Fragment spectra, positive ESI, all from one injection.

{"spectrum_id": "F1", "selected_ion_mz": 958.7582, "ions": [[261.221, 8, "C18H29O+"], [278.247, 6, "C18H32NO+"], [465.428, 100, "C30H57O3+"], [466.431, 29], [742.668, 9], [760.679, 58, "C48H90NO5+ (C6H14O7 lost)"], [761.683, 29], [778.689, 72, "C48H92NO6+ (C6H12O6 lost)"], [779.692, 39, "C52H91O4+ (C2H13NO8 lost)"], [780.694, 8], [796.698, 20, "C48H94NO7+ (C6H10O5 lost)"], [797.700, 11, "C52H93O5+ (C2H11NO7 lost)"], [940.744, 19, "C54H102NO11+ (H2O lost)"], [941.745, 11]]}
Tentative composition C54H104NO12+. RT = 16.1 min

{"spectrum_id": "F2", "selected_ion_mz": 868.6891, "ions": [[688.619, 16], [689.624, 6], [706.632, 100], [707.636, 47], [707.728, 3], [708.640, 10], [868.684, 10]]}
Mass differences fit C6H10O5 to 706.632, C6H12O6 to 688.619. RT = 16.1 min

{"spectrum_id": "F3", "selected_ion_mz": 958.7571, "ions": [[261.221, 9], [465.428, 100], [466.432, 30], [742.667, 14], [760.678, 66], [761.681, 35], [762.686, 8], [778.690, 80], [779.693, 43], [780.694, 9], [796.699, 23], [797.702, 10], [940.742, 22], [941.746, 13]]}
Mass differences fit H2O to 940.742, C6H10O5 to 796.699, C6H12O6 to 778.690. RT = 16.1 min

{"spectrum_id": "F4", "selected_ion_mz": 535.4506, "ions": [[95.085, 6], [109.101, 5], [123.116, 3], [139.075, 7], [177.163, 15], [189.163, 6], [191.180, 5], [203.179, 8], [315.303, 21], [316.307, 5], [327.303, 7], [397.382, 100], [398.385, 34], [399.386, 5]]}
Tentative formulas, best first: C32H59N2O4+ (score 0.09, explains 100%). RT = 16.1 min

{"spectrum_id": "F5", "selected_ion_mz": 444.4209, "ions": [[95.085, 16, "C7H11+"], [109.100, 16, "C8H13+"], [123.116, 14, "C9H15+"], [137.132, 20, "C10H17+"], [149.132, 18, "C11H17+"], [163.147, 16, "C12H19+"], [177.163, 16, "C13H21+"], [189.164, 17, "C14H21+"], [191.179, 36, "C14H23+"], [203.179, 18, "C15H23+"], [217.195, 15, "C16H25+"], [409.381, 100, "C30H49+ (H2O + NH3 lost)"], [410.384, 36], [427.391, 28, "C30H51O+ (NH3 lost)"]]}
C30H54NO+; most likely C30H50O as [M+NH4]+. No structure assigned. Likely class: Prenol lipids. RT = 16.2 min

{"spectrum_id": "F6", "selected_ion_mz": 444.4207, "ions": [[95.085, 16, "C7H11+"], [109.101, 18, "C8H13+"], [135.117, 14, "C10H15+"], [137.132, 23, "C10H17+"], [149.131, 16, "C11H17+"], [163.149, 21, "C12H19+"], [177.163, 22, "C13H21+"], [189.163, 16, "C14H21+"], [191.179, 34, "C14H23+"], [203.180, 20, "C15H23+"], [217.195, 15, "C16H25+"], [409.381, 100, "C30H49+ (H2O + NH3 lost)"], [410.383, 37], [427.391, 29, "C30H51O+ (NH3 lost)"]]}
C30H54NO+; most likely C30H50O as [M+NH4]+. No structure assigned. Likely class: Prenol lipids. RT = 16.2 min

{"spectrum_id": "F7", "selected_ion_mz": 444.4207, "ions": [[95.085, 20, "C7H11+"], [109.101, 23, "C8H13+"], [135.117, 20, "C10H15+"], [137.132, 28, "C10H17+"], [149.132, 26, "C11H17+"], [163.148, 27, "C12H19+"], [175.148, 18, "C13H19+"], [177.163, 33, "C13H21+"], [191.179, 42, "C14H23+"], [203.179, 22, "C15H23+"], [217.194, 19, "C16H25+"], [409.382, 100, "C30H49+ (H2O + NH3 lost)"], [410.384, 35], [427.390, 34, "C30H51O+ (NH3 lost)"]]}
C30H54NO+; most likely C30H50O as [M+NH4]+. No structure assigned. Likely class: Prenol lipids. RT = 16.2 min

{"spectrum_id": "F8", "selected_ion_mz": 444.4209, "ions": [[81.069, 28, "C6H9+"], [95.085, 32, "C7H11+"], [109.100, 31, "C8H13+"], [135.117, 30, "C10H15+"], [137.132, 41, "C10H17+"], [149.132, 47, "C11H17+"], [163.148, 41, "C12H19+"], [175.148, 30, "C13H19+"], [177.164, 59, "C13H21+"], [191.179, 47, "C14H23+"], [203.179, 28, "C15H23+"], [409.381, 100, "C30H49+ (H2O + NH3 lost)"], [410.385, 34], [427.392, 30, "C30H51O+ (NH3 lost)"]]}
C30H54NO+; most likely C30H50O as [M+NH4]+. No structure assigned. RT = 16.2 min

{"spectrum_id": "F9", "selected_ion_mz": 543.4527, "ions": [[123.112, 23], [147.111, 22, "C6H15N2O2+"], [149.133, 21, "C11H17+"], [163.147, 21, "C12H19+"], [177.164, 82, "C13H21+"], [178.169, 22], [191.183, 43], [203.176, 35, "C10H23N2O2+"], [205.196, 26, "C15H25+"], [231.211, 51, "C17H27+"], [285.259, 24, "C21H33+"], [407.367, 93], [467.379, 100], [543.451, 73, "precursor"]]}
Tentative composition C34H59N2O3+. This ion alone may not settle the call. RT = 16.2 min

{"spectrum_id": "F10", "selected_ion_mz": 444.4212, "ions": [[81.069, 41, "C6H9+"], [95.085, 49, "C7H11+"], [109.101, 52, "C8H13+"], [123.116, 45, "C9H15+"], [135.116, 48, "C10H15+"], [137.132, 58, "C10H17+"], [149.132, 66, "C11H17+"], [163.148, 67, "C12H19+"], [175.148, 47, "C13H19+"], [177.163, 92, "C13H21+"], [191.179, 59, "C14H23+"], [203.179, 37, "C15H23+"], [409.381, 100, "C30H49+ (H2O + NH3 lost)"], [410.384, 38]]}
C30H54NO+; most likely C30H50O as [M+NH4]+. No structure assigned. Likely class: Prenol lipids. RT = 16.2 min

{"spectrum_id": "F11", "selected_ion_mz": 444.4215, "ions": [[81.069, 48, "C6H9+"], [95.085, 57, "C7H11+"], [109.101, 56, "C8H13+"], [121.101, 37, "C9H13+"], [123.116, 48, "C9H15+"], [135.117, 53, "C10H15+"], [137.132, 63, "C10H17+"], [149.133, 71, "C11H17+"], [163.148, 74, "C12H19+"], [175.148, 54, "C13H19+"], [177.164, 96, "C13H21+"], [191.179, 63, "C14H23+"], [203.179, 40, "C15H23+"], [409.381, 100, "C30H49+ (H2O + NH3 lost)"]]}
C30H54NO+; most likely C30H50O as [M+NH4]+. No structure assigned. Likely class: Prenol lipids. RT = 16.2 min

{"spectrum_id": "F12", "selected_ion_mz": 444.4227, "ions": [[81.069, 39, "C6H9+"], [95.085, 44, "C7H11+"], [109.101, 47, "C8H13+"], [123.117, 38, "C9H15+"], [135.117, 46, "C10H15+"], [137.132, 55, "C10H17+"], [149.133, 65, "C11H17+"], [163.148, 66, "C12H19+"], [175.148, 50, "C13H19+"], [177.164, 89, "C13H21+"], [191.180, 54, "C14H23+"], [203.179, 34, "C15H23+"], [409.382, 100, "C30H49+ (H2O + NH3 lost)"], [410.385, 34]]}
C30H54NO+; most likely C30H50O as [M+NH4]+. No structure assigned. Likely class: Prenol lipids. RT = 16.3 min

{"spectrum_id": "F13", "selected_ion_mz": 191.1804, "ions": [[89.069, 4], [93.068, 4, "C7H9+ (C7H14 lost)"], [95.089, 4], [106.004, 4], [107.086, 11, "C8H11+ (C6H12 lost)"], [109.098, 8], [121.101, 27, "C9H13+ (C5H10 lost)"], [135.117, 28, "C10H15+ (C4H8 lost)"], [135.147, 4], [136.119, 8], [146.875, 3], [149.131, 3, "C11H17+ (C3H6 lost)"], [152.199, 4], [191.179, 100, "precursor"]]}
The ion is C14H23+. This scan alone may not settle the call. RT = 16.3 min.
Chance of each structure for C14H24O [M+H-H2O]+: CC(C)=CC1(O)C2(C)CCC(C2)C1(C)C (7%); 2-methyl-4-(2,6,6-trimethylcyclohexen-1-yl)but-3-en-2-ol, CC1=C(C=CC(C)(C)O)C(C)(C)CCC1 (3%); other (90%)

{"spectrum_id": "F14", "selected_ion_mz": 444.4228, "ions": [[81.069, 46, "C6H9+"], [95.085, 52, "C7H11+"], [109.101, 55, "C8H13+"], [121.101, 40, "C9H13+"], [123.116, 41, "C9H15+"], [135.117, 48, "C10H15+"], [137.132, 62, "C10H17+"], [149.132, 75, "C11H17+"], [163.148, 72, "C12H19+"], [175.148, 50, "C13H19+"], [177.164, 100, "C13H21+"], [191.179, 63, "C14H23+"], [203.179, 40, "C15H23+"], [409.382, 98, "C30H49+ (H2O + NH3 lost)"]]}
C30H54NO+; most likely C30H50O as [M+NH4]+. No structure assigned. Likely class: Prenol lipids. RT = 16.3 min

{"spectrum_id": "F15", "selected_ion_mz": 444.4218, "ions": [[81.069, 42, "C6H9+"], [95.085, 48, "C7H11+"], [109.100, 54, "C8H13+"], [121.101, 42, "C9H13+"], [123.116, 46, "C9H15+"], [135.117, 52, "C10H15+"], [137.132, 58, "C10H17+"], [149.133, 77, "C11H17+"], [163.148, 69, "C12H19+"], [175.148, 44, "C13H19+"], [177.164, 88, "C13H21+"], [191.179, 60, "C14H23+"], [203.179, 35, "C15H23+"], [409.381, 100, "C30H49+ (H2O + NH3 lost)"]]}
C30H54NO+; most likely C30H50O as [M+NH4]+. No structure assigned. RT = 16.3 min

{"spectrum_id": "F16", "selected_ion_mz": 444.4211, "ions": [[81.069, 34, "C6H9+"], [95.085, 51, "C7H11+"], [109.100, 52, "C8H13+"], [121.101, 60, "C9H13+"], [123.116, 52, "C9H15+"], [135.116, 60, "C10H15+"], [137.132, 58, "C10H17+"], [149.132, 84, "C11H17+"], [163.148, 54, "C12H19+"], [177.164, 71, "C13H21+"], [191.179, 57, "C14H23+"], [203.179, 37, "C15H23+"], [409.381, 100, "C30H49+ (H2O + NH3 lost)"], [410.385, 33]]}
C30H54NO+; most likely C30H50O as [M+NH4]+. No structure assigned. Likely class: Prenol lipids. RT = 16.3 min

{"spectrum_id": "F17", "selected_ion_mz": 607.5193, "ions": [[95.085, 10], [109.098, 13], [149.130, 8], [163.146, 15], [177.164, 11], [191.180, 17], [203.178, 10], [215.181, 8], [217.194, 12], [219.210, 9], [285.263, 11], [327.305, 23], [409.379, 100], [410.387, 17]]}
Tentative formulas, best first: C40H67N2O2+ (score 0.19, explains 88%). RT = 16.3 min

{"spectrum_id": "F18", "selected_ion_mz": 444.4210, "ions": [[81.069, 31, "C6H9+"], [95.085, 43, "C7H11+"], [109.100, 59, "C8H13+"], [121.101, 67, "C9H13+"], [123.116, 59, "C9H15+"], [135.116, 57, "C10H15+"], [137.132, 56, "C10H17+"], [149.132, 84, "C11H17+"], [163.148, 51, "C12H19+"], [177.164, 61, "C13H21+"], [191.179, 50, "C14H23+"], [203.180, 36, "C15H23+"], [409.381, 100, "C30H49+ (H2O + NH3 lost)"], [410.384, 31]]}
C30H54NO+; most likely C30H50O as [M+NH4]+. No structure assigned. Likely class: Prenol lipids. RT = 16.3 min

{"spectrum_id": "F19", "selected_ion_mz": 444.4212, "ions": [[81.069, 33, "C6H9+"], [95.085, 45, "C7H11+"], [109.100, 59, "C8H13+"], [121.101, 69, "C9H13+"], [123.116, 54, "C9H15+"], [135.116, 61, "C10H15+"], [137.132, 58, "C10H17+"], [149.132, 86, "C11H17+"], [163.148, 51, "C12H19+"], [177.164, 63, "C13H21+"], [191.179, 47, "C14H23+"], [203.179, 35, "C15H23+"], [409.382, 100, "C30H49+ (H2O + NH3 lost)"], [410.384, 38]]}
C30H54NO+; most likely C30H50O as [M+NH4]+. No structure assigned. Likely class: Prenol lipids. RT = 16.3 min

{"spectrum_id": "F20", "selected_ion_mz": 444.4209, "ions": [[81.069, 25, "C6H9+"], [95.085, 42, "C7H11+"], [109.101, 49, "C8H13+"], [121.101, 51, "C9H13+"], [123.116, 43, "C9H15+"], [135.117, 53, "C10H15+"], [137.132, 45, "C10H17+"], [149.132, 74, "C11H17+"], [163.148, 44, "C12H19+"], [177.163, 45, "C13H21+"], [191.179, 48, "C14H23+"], [203.180, 25, "C15H23+"], [409.381, 100, "C30H49+ (H2O + NH3 lost)"], [410.383, 32]]}
C30H54NO+; most likely C30H50O as [M+NH4]+. No structure assigned. Likely class: Prenol lipids. RT = 16.4 min

{"spectrum_id": "F21", "selected_ion_mz": 444.4209, "ions": [[95.085, 29, "C7H11+"], [109.101, 35, "C8H13+"], [123.116, 34, "C9H15+"], [135.117, 30, "C10H15+"], [137.132, 34, "C10H17+"], [149.132, 52, "C11H17+"], [163.148, 36, "C12H19+"], [177.164, 32, "C13H21+"], [191.180, 37, "C14H23+"], [219.211, 32, "C16H27+"], [409.381, 100, "C30H49+ (H2O + NH3 lost)"], [410.385, 31], [427.390, 37, "C30H51O+ (NH3 lost)"], [444.418, 27, "precursor"]]}
C30H54NO+; most likely C30H50O as [M+NH4]+. No structure assigned. Likely class: Prenol lipids. RT = 16.4 min

{"spectrum_id": "F22", "selected_ion_mz": 630.4942, "ions": [[169.049, 13, "C8H9O4+"], [195.065, 9, "C10H11O4+"], [197.080, 13, "C10H13O4+"], [221.045, 8, "C11H9O5+"], [223.061, 13, "C11H11O5+"], [239.055, 18, "C11H11O6+"], [241.071, 100, "C11H13O6+"], [242.073, 12], [297.133, 75, "C15H21O6+"], [298.135, 12], [313.127, 10, "C15H21O7+"], [315.143, 27, "C15H23O7+"], [371.205, 34], [427.267, 13]]}
C35H68NO8+; most likely C35H64O8 as [M+NH4]+. No structure assigned. RT = 16.4 min

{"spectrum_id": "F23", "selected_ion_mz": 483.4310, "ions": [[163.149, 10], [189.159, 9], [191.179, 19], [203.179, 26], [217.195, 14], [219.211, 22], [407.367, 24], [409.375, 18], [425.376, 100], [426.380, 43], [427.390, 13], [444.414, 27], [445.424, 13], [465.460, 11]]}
Tentative formulas, best first: C32H55N2O+ (score 0.47, explains 71%). Low-mass fragments fit 163.149 C12H19+. RT = 16.4 min

{"spectrum_id": "F24", "selected_ion_mz": 442.4052, "ions": [[95.084, 9, "C7H11+"], [109.101, 7, "C8H13+"], [177.164, 22, "C13H21+"], [189.164, 13, "C14H21+"], [191.179, 17, "C14H23+"], [203.179, 26, "C15H23+"], [217.195, 25, "C16H25+"], [221.190, 8, "C15H25O+"], [407.365, 57, "C30H47+ (H2O + NH3 lost)"], [408.369, 20], [409.379, 12], [425.377, 100, "C30H49O+ (NH3 lost)"], [426.379, 35], [427.385, 9]]}
Tentative composition C30H52NO+. This ion alone may not settle the call. RT = 16.5 min

{"spectrum_id": "F25", "selected_ion_mz": 409.3838, "ions": [[95.085, 19, "C7H11+"], [109.101, 32, "C8H13+"], [123.116, 25, "C9H15+"], [149.132, 20, "C11H17+"], [163.148, 17, "C12H19+"], [177.164, 25, "C13H21+"], [189.163, 18, "C14H21+"], [191.180, 29, "C14H23+"], [203.179, 21, "C15H23+"], [205.196, 15, "C15H25+"], [217.195, 21, "C16H25+ (C14H24 lost)"], [219.210, 17, "C16H27+ (C14H22 lost)"], [327.304, 30, "C24H39+ (C6H10 lost)"], [409.381, 100, "precursor"]]}
The ion is C30H49+. This scan alone may not settle the call. RT = 16.5 min

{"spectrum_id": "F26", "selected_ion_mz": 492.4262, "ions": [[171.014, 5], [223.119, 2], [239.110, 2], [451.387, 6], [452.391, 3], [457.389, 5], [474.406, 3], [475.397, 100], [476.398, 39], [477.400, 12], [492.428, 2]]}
Tentative formulas, best first: C27H58NO6+ (score 0.79, explains 77%). If right, neutral C27H54O6, [M+NH4]+. Under C27H58NO6+: main product ions: 475.397 C27H55O6+, 457.389 C27H53O5+. Mass differences fit NH3 to 475.397. RT = 16.6 min

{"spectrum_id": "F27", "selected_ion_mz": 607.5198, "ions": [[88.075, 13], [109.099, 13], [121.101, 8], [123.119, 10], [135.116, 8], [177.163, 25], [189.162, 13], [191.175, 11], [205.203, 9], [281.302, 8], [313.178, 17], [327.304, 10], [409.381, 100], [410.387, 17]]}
Tentative formulas, best first: C40H67N2O2+ (score 0.12, explains 78%). Low-mass fragments fit 88.075 C4H10NO+. RT = 16.6 min

{"spectrum_id": "F28", "selected_ion_mz": 409.3842, "ions": [[95.085, 20, "C7H11+"], [109.101, 26, "C8H13+"], [123.116, 23, "C9H15+"], [135.117, 17, "C10H15+"], [149.132, 17, "C11H17+"], [163.148, 18, "C12H19+"], [177.163, 28, "C13H21+"], [189.164, 16, "C14H21+"], [191.179, 26, "C14H23+"], [203.179, 21, "C15H23+"], [217.195, 17, "C16H25+ (C14H24 lost)"], [219.210, 13, "C16H27+ (C14H22 lost)"], [327.302, 23, "C24H39+ (C6H10 lost)"], [409.381, 100, "precursor"]]}
The ion is C30H49+. This scan alone may not settle the call. RT = 16.6 min

{"spectrum_id": "F29", "selected_ion_mz": 429.4098, "ions": [[109.101, 17, "C8H13+"], [137.132, 14, "C10H17+"], [139.111, 13, "C9H15O+"], [149.132, 19, "C11H17+"], [163.148, 15, "C12H19+"], [179.142, 13, "C12H19O+"], [191.179, 22, "C14H23+"], [205.194, 22, "C15H25+"], [219.210, 20, "C16H27+"], [235.206, 11, "C16H27O+ (C14H26 lost)"], [343.334, 20, "C25H43+ (C5H10O lost)"], [409.380, 14], [427.390, 25], [429.407, 100, "precursor"]]}
The ion is C30H53O+. RT = 16.6 min

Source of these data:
Species: Euphorbia weberbaueri
Mass spectrometer: Maxis II q-TOF
Preparation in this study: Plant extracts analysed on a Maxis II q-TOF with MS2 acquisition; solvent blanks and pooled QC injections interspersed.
Dataset: Various plant parts
Keywords: Euphorbia, LC-MS
